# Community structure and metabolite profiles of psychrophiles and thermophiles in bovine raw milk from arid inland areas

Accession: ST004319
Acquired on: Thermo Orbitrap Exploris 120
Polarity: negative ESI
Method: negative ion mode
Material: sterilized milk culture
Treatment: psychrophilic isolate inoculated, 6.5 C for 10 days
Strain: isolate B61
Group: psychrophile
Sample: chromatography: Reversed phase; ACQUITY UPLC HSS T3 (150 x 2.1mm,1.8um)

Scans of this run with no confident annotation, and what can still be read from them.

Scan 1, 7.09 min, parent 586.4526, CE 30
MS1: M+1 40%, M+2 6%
61.988 : 7.4, 80.965 : 2.9 (HO3S-), 159.084 : 0.6, 255.233 : 2.4 (C16H31O2-), 294.244 : 0.9 (C18H32NO2-), 419.051 : 0.7, 504.442 : 1.5 (C32H58NO3- loss of CH6O2S), 540.504 : 0.5, 541.254 : 1.8, 586.452 : 100.0 (precursor)
-> Tentative composition C33H64NO5S-. Class: Fatty Acyls. Confidence 0.86.

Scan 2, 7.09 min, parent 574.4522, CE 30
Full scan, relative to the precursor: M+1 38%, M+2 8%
63.941 : 48.5, 64.052 : 47.4, 96.961 : 11.6 (HO4S-), 243.197 : 23.7 (C14H27O3-), 257.213 : 9.4 (C15H29O3-), 334.214 : 8.9, 444.090 : 14.2, 515.414 : 100.0 (C30H59O4S- loss of C2H5NO), 516.415 : 14.1, 533.428 : 17.2 (C30H61O5S- loss of C2H3N)
-> Tentative composition C32H64NO5S-. Class: Fatty Acyls. Confidence 0.54.

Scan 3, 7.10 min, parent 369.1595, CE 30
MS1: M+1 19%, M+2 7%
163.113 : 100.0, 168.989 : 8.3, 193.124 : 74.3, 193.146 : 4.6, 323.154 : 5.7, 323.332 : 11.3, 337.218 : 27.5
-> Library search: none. Tentative formulas, best first: C17H26N2O5P- 0.32.

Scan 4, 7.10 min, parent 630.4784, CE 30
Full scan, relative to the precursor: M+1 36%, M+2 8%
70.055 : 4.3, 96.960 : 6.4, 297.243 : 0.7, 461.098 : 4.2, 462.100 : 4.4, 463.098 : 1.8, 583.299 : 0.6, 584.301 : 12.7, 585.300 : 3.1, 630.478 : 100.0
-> Tentative composition C35H68NO6S-.

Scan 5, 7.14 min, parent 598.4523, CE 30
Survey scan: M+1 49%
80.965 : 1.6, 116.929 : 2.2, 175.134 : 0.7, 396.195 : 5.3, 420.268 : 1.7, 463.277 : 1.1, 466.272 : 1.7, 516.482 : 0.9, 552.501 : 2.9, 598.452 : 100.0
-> Ion formula C34H64NO5S-; adduct and structure open. This ion alone may not settle the call.

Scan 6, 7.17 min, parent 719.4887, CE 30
116.929 : 100.0, 117.929 : 6.4, 152.996 : 8.6 (C3H6O5P-), 227.201 : 6.0, 241.217 : 19.0 (C15H29O2-), 253.218 : 66.9 (C16H29O2-), 254.219 : 6.2, 255.233 : 39.4 (C16H31O2-), 267.233 : 12.5 (C17H31O2-), 281.249 : 7.1 (C18H33O2-)
-> Ion formula C38H72O10P-; adduct and structure open. Class: Glycerophospholipids. Confidence 1.00. The spectrum may be mixed.

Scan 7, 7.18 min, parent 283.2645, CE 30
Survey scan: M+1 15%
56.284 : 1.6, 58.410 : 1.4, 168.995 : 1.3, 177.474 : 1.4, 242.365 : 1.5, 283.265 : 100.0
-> Ion formula C18H35O2-; adduct and structure open. This scan alone may not settle the call.

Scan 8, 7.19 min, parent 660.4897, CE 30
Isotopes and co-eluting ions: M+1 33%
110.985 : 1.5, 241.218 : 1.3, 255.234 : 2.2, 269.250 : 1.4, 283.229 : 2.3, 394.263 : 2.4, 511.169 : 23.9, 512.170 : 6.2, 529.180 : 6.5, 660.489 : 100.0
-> Ion formula C36H70NO7S-; adduct and structure open. This ion alone may not settle the call.

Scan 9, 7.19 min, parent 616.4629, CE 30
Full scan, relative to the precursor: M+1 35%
283.264 : 2.2 (C18H35O2-), 284.268 : 0.6, 350.238 : 0.8 (C17H36NO4S-), 616.462 : 100.0 (precursor)
-> Ion C34H66NO6S-, likely [M-H]- of C34H67NO6S; structure open. Class: Fatty Acyls. This scan alone may not settle the call. Confidence 0.76.
Structure candidates for C34H67NO6S [M-H]-, most likely first: 0.35 Flavocristamide A, CC(C)CCCCCCCCCC=CC(O)C(CS(=O)(=O)O)NC(=O)CC(O)CCCCCCCCCCCC(C)C; 0.05 CCCCCCCCCCCCC=CC(O)C(CS(=O)(=O)O)NC(=O)C(O)CCCCCCCCCCCCCCC; 0.60 other

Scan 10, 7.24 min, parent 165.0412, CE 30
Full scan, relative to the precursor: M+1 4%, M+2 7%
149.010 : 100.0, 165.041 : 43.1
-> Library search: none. Tentative formulas, best first: C6H13OS2- 0.52. The first would be C6H14OS2 as [M-H]-.

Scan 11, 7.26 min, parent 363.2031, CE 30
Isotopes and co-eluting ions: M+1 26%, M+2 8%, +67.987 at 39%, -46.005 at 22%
65.481 : 9.8, 259.119 : 11.4 (C12H19O6-), 290.231 : 8.9, 317.199 : 100.0 (C16H29O6- loss of CH2O2)
-> Ion formula C17H31O8-; adduct and structure open. Confidence 0.92.

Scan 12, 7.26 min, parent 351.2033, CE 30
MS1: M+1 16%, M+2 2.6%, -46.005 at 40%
96.961 : 4.4, 247.120 : 10.0 (C11H19O6-), 255.233 : 8.1, 305.198 : 100.0 (C15H29O6- loss of CH2O2), 306.199 : 6.6
-> Ion formula C16H31O8-; adduct and structure open. This scan alone may not settle the call. Confidence 0.95.

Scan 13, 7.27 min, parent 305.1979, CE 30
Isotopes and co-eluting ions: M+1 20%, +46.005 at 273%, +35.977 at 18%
247.120 : 62.3 (C11H19O6- loss of C4H10), 248.121 : 2.8, 261.136 : 17.0 (C12H21O6- loss of C3H8), 305.198 : 100.0 (precursor)
-> Ion C15H29O6-, likely [M-H]- of C15H30O6; structure open. This ion alone may not settle the call. Confidence 0.73.

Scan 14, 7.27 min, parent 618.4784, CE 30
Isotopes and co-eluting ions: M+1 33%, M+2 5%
283.264 : 0.5 (C18H35O2-), 350.238 : 1.0 (C17H36NO4S-), 511.169 : 0.7, 618.478 : 100.0 (precursor)
-> Ion C34H68NO6S-, likely [M-H]- of C34H69NO6S; structure open. Class: Fatty Acyls. Confidence 0.71.
Structure candidates for C34H69NO6S [M-H]-, most likely first: 0.18 Sulfobacin A, CC(C)CCCCCCCCCCCC(O)CC(=O)NC(CS(=O)(=O)O)C(O)CCCCCCCCCCCC(C)C; 0.16 CCCCCCCCCCCCCCCC(O)C(=O)NC(CS(=O)(=O)O)C(O)CCCCCCCCCCCCCC; 0.66 other

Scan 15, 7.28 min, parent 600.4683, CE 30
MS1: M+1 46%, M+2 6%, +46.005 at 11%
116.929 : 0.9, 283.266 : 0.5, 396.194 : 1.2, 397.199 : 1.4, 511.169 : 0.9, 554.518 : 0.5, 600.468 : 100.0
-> Tentative composition C34H66NO5S-. This scan alone may not settle the call.

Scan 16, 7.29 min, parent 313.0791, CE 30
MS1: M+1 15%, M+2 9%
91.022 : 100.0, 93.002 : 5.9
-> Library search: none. Tentative formulas, best first: C11H21O6S2- 0.89. The first would be C11H22O6S2 as [M-H]-. Under C11H21O6S2-: fragments: 93.002 C2H5O2S-, 91.022 C3H7OS-.

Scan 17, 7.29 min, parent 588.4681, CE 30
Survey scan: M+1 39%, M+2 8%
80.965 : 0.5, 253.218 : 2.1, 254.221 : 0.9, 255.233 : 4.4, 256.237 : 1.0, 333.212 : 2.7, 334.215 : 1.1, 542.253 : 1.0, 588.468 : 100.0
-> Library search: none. Tentative formulas, best first: C33H66NO5S- 0.09.

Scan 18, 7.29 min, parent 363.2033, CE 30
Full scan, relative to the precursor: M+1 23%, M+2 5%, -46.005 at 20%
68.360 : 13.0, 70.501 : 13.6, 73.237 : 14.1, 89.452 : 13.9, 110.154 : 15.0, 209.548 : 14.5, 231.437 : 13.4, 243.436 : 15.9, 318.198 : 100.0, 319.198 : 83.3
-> Ion formula C17H31O8-; adduct and structure open. This scan alone may not settle the call. Some main peaks are unassigned, so the spectrum may be mixed.

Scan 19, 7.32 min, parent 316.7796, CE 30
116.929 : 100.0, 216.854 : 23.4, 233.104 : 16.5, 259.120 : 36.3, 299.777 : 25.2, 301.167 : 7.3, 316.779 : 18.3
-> Likely inorganic or metal-containing ion. Confidence 0.80. The spectrum may be mixed.

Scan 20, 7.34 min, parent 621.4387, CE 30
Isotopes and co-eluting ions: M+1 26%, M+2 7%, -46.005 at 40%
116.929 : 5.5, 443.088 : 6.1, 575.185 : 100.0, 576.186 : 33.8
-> Tentative composition C36H61O8-. Some main peaks are unassigned, so the spectrum may be mixed.

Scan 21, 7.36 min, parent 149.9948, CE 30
41.999 : 80.8, 106.005 : 78.5 (C4N3O- loss of CO2), 109.005 : 6.8, 122.000 : 10.8 (C4N3O2- loss of CO), 130.029 : 7.4, 149.995 : 100.0 (precursor)
-> Ion C5N3O3-, likely [M-H]- of C5HN3O3; structure open. Confidence 0.82.
Structure candidates for C5HN3O3 [M-H]-, most likely first: 0.16 [1,3]oxazolo[5,4-d]pyrimidine-2,5-dione, O=C1N=CC2=NC(=O)OC2=N1; 0.06 pyrrolo[3,4-d]imidazole-2,4,6-trione, O=c1nc2c(=O)[nH]c(=O)c-2n1; 0.78 other

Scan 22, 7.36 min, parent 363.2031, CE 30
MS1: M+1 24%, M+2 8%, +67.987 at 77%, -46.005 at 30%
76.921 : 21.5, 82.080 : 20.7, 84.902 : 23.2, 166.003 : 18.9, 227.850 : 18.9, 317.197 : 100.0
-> Tentative composition C17H31O8-. Some main peaks are unassigned, so the spectrum may be mixed.

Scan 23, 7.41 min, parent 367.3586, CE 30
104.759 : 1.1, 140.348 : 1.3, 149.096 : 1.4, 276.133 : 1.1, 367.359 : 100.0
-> Ion formula C24H47O2-; adduct and structure open. This scan alone may not settle the call. The spectrum may be mixed.

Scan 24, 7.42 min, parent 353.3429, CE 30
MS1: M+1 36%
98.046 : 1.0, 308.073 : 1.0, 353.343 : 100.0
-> Tentative composition C23H45O2-. Possibly formed in the source.

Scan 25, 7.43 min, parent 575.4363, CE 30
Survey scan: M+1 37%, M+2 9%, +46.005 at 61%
241.218 : 100.0 (C15H29O2-), 242.221 : 27.2, 333.211 : 23.8, 334.214 : 8.3, 575.437 : 7.6 (precursor)
-> Tentative composition C35H59O6-. This ion alone may not settle the call. Confidence 0.57.

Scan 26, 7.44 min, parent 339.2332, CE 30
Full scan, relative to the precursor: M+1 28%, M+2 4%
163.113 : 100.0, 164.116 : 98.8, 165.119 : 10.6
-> Likely 2,2`-Methylenebis(6-tert-butyl-p-cresol), Cc1cc(Cc2cc(C)cc(C(C)(C)C)c2O)c(O)c(C(C)(C)C)c1 (C23H32O2, [M-H]-). Some main peaks are unassigned, so the spectrum may be mixed.

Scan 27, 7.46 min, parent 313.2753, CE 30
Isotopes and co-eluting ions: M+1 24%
91.022 : 4.3, 255.233 : 100.0 (C16H31O2- loss of C3H6O), 256.237 : 5.7, 313.275 : 5.6 (precursor)
-> Tentatively the lipid FA 19:0;O (C19H38O3, [M-H]-). Confidence 0.51.

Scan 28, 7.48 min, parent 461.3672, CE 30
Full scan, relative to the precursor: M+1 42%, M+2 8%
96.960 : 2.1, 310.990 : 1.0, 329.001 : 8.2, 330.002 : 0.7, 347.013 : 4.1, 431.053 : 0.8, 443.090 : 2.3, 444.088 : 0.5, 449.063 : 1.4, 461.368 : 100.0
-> Tentative composition C26H53O4S-.

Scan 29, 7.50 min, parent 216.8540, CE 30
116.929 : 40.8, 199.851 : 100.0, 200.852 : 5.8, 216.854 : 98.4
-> Likely inorganic or metal-containing ion. Confidence 0.80.
